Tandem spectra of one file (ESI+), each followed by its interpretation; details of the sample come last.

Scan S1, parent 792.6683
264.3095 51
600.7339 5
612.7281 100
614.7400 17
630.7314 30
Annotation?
The ion is C48H90NO7+. A better scan would help confirm this. Much of the strong signal is not assigned to this ion. RT 62.3 min.

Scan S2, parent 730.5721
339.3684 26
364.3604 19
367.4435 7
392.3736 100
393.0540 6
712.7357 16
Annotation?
The ion is C41H81NO7P+. A better scan would help confirm this. Much of the strong signal is not assigned to this ion. RT 62.3 min.

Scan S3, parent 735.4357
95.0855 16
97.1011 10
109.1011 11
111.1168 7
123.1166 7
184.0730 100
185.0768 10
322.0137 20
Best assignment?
Fragments with one fitting formula: 123.1166 C9H15+, 111.1168 C8H15+, 109.1011 C8H13+, 97.1011 C7H13+, 95.0855 C7H11+. RT 62.3 min.

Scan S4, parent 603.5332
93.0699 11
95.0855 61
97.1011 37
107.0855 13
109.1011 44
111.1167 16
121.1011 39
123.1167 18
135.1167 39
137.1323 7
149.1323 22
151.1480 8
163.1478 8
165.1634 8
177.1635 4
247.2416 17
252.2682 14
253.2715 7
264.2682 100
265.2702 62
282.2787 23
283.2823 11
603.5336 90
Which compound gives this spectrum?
Fragments with one fitting formula: 165.1634 C12H21+, 163.1478 C12H19+, 151.1480 C11H19+, 149.1323 C11H17+, 137.1323 C10H17+, 135.1167 C10H15+, 123.1167 C9H15+, 121.1011 C9H13+, 111.1167 C8H15+, 109.1011 C8H13+, 107.0855 C8H11+, 97.1011 C7H13+, 95.0855 C7H11+, 93.0699 C7H9+. RT 62.5 min.

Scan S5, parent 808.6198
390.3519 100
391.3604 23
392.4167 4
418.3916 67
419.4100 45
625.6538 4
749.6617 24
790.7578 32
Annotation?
The ion is C47H87NO7P+. A better scan would help confirm this. RT 62.8 min.

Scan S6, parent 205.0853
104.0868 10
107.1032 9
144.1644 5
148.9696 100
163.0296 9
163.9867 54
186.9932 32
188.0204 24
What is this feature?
Ion formula probably C12H13O3+. A better scan would help confirm this. Much of the strong signal is not assigned to this ion. RT 63.1 min.

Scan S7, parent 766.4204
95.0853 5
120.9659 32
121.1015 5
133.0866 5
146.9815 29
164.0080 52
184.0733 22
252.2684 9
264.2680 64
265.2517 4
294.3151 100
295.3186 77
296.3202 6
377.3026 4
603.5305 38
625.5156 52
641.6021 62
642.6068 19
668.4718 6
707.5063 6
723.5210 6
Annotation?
Fragments with one fitting formula: 121.1015 C9H13+, 95.0853 C7H11+. RT 63.1 min.

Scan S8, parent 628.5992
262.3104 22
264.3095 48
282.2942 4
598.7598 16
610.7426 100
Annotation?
The ion is C42H78NO2+. A better scan would help confirm this. Much of the strong signal is not assigned to this ion. RT 63.1 min.

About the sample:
Organism or sample type: Homo sapiens
Acquired on: LTQ Orbitrap Velos
Treatment: icMERS-CoV infection
Method: lipidomics, positive mode, LTQ Orbitrap Velos, HSS T3 column
Material: primary human airway epithelial cells
Time: 0 h
Extract: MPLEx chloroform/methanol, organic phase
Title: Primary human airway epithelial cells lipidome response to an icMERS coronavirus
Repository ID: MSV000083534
